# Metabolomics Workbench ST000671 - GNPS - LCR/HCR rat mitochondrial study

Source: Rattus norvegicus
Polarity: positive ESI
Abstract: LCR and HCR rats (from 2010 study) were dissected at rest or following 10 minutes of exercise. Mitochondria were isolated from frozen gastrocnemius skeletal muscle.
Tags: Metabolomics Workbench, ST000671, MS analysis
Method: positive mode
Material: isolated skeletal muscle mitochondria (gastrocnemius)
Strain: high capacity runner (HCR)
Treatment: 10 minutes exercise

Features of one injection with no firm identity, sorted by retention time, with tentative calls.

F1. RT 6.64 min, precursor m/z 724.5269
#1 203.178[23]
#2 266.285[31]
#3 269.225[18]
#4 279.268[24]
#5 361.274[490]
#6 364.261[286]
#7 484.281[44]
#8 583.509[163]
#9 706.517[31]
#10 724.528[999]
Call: Tentatively the lipid PE O-36:5 (C41H74NO7P, [M+H]+).
Peak assignments: m/z 203.178 C15H23+; m/z 266.285 C18H36N+; m/z 279.268 C19H35O+; m/z 361.274 C23H37O3+; m/z 484.281 C25H43NO6P+; m/z 583.509 C39H67O3+; m/z 706.517 C41H73NO6P+ loss of H2O; m/z 724.528 C41H75NO7P+ precursor

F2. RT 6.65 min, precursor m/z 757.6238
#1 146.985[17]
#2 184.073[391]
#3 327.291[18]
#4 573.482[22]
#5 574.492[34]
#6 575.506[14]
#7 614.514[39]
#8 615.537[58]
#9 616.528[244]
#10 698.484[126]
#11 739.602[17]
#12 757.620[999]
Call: Probably SM 38:2;O2, C43H85N2O6P, as [M+H]+.
Peak assignments: m/z 184.073 C5H15NO4P+; m/z 757.620 C43H86N2O6P+ precursor

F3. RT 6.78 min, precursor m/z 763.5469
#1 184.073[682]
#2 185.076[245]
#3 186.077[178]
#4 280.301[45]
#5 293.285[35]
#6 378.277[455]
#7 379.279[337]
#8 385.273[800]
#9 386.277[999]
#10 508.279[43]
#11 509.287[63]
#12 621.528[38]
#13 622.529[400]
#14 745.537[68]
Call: Ion formula probably C44H77NO7P+. The selected precursor is its M+1 isotope peak.

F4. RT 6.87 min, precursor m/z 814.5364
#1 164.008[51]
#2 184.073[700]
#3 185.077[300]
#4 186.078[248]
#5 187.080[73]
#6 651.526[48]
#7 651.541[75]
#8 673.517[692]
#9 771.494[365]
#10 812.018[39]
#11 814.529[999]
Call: Ion formula probably C45H78NNaO8P+. Likely class: Glycerophospholipids.
Peak assignments: m/z 164.008 C2H8NNaO4P+; m/z 771.494 C43H73NaO8P+ loss of C2H5N; m/z 814.529 C45H78NNaO8P+ precursor

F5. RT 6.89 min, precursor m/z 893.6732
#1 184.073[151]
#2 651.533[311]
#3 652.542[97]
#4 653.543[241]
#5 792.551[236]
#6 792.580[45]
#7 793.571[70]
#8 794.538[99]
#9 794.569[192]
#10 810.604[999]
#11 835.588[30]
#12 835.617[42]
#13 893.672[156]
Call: Ion formula probably C51H94N2O8P+.
Peak assignments: m/z 184.073 C5H15NO4P+; m/z 652.542 C39H75NO4P+; m/z 792.551 C45H79NO8P+; m/z 793.571 C46H82O8P+; m/z 794.569 C45H81NO8P+ loss of C6H13N; m/z 835.617 C49H88O8P+ loss of C2H6N2; m/z 893.672 C51H94N2O8P+ precursor

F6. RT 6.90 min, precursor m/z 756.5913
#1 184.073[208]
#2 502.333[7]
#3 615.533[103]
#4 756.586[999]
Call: Ion formula probably C43H83NO7P+. This scan alone may not settle the call.
Peak assignments: m/z 184.073 C5H15NO4P+; m/z 615.533 C40H71O4+; m/z 756.586 C43H83NO7P+ precursor

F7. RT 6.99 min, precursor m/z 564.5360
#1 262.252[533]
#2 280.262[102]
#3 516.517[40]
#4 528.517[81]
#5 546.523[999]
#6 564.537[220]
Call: Tentatively the lipid Cer 36:2;O2 (C36H69NO3, [M+H]+).
Peak assignments: m/z 262.252 C18H32N+; m/z 280.262 C18H34NO+; m/z 546.523 C36H68NO2+ loss of H2O; m/z 564.537 C36H70NO3+ precursor

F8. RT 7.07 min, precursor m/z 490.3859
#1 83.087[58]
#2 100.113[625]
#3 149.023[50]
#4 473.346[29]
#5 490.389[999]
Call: Ion formula probably C30H52NO4+. This scan alone may not settle the call.

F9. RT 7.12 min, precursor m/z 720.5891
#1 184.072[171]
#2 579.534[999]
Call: Probably PC O-32:0, C40H82NO7P, as [M+H]+. This scan alone may not settle the call.
Peak assignments: m/z 184.072 C5H15NO4P+; m/z 579.534 C37H71O4+

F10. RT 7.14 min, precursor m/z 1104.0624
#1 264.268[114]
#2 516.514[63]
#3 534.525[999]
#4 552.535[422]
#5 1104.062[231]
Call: Ion formula probably C70H139N2O6+. Much of the strong signal is not assigned to this ion.

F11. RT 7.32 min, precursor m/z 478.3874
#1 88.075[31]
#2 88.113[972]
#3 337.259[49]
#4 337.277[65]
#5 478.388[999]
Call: Ion formula C29H52NO4+; adduct and structure open. This scan alone may not settle the call.

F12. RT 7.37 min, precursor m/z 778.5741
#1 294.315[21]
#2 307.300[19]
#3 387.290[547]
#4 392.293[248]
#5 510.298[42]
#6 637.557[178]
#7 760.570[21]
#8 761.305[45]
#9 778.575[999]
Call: Tentatively the lipid PE O-40:6 (C45H80NO7P, [M+H]+).
Peak assignments: m/z 387.290 C25H39O3+; m/z 510.298 C27H45NO6P+; m/z 637.557 C43H73O3+; m/z 778.575 C45H81NO7P+ precursor

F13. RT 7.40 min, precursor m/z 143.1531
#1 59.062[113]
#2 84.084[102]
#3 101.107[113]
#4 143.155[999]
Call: C8H19N2+; most likely C8H18N2 as [M+H]+. No structure assigned.

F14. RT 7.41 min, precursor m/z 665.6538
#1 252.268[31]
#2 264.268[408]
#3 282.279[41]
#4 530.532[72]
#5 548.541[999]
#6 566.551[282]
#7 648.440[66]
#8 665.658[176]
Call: Probably Cer 42:2;O2, C42H81NO3, as [M+NH4]+.
Peak assignments: m/z 264.268 C18H34N+; m/z 282.279 C18H36NO+; m/z 548.541 C36H70NO2+; m/z 566.551 C36H72NO3+ loss of C6H13N; m/z 665.658 C42H85N2O3+ precursor

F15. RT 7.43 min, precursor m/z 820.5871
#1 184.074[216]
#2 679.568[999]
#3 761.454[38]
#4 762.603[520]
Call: Ion formula probably C47H83NO8P+.
Peak assignments: m/z 184.074 C5H15NO4P+; m/z 679.568 C45H75O4+

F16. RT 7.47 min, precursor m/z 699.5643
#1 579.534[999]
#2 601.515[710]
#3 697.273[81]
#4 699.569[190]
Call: Ion formula probably C43H75N2O5+. Another ion of the same compound would help confirm this.
Peak assignments: m/z 579.534 C37H71O4+; m/z 601.515 C39H69O4+ loss of C4H6N2O; m/z 699.569 C43H75N2O5+ precursor
